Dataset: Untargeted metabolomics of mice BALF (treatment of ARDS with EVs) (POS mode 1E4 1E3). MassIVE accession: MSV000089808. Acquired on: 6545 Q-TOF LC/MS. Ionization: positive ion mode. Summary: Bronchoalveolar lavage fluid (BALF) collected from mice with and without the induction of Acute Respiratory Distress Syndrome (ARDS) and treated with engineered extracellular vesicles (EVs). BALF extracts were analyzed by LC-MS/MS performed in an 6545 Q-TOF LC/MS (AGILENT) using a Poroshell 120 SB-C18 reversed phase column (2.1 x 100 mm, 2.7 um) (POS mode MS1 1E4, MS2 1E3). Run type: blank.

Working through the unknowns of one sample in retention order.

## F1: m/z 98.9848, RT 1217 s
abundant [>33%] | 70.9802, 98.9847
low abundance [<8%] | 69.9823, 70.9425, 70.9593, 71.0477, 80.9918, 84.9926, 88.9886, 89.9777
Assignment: Reads as inorganic or metal-containing ion. This scan alone may not settle the call. (p = 0.78)

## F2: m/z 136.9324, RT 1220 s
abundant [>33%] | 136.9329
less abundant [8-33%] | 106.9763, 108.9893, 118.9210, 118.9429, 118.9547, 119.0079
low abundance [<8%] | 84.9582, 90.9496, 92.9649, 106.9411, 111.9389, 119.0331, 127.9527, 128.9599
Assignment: Reads as inorganic or metal-containing ion. (p = 0.80)

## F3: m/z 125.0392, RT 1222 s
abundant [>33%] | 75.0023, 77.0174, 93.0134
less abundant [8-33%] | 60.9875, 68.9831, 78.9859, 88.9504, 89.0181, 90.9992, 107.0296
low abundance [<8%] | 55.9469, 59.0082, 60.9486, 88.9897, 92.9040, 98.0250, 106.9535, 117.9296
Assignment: Reads as aluminium adduct ion (AlC2H10O4+). (p = 0.68)
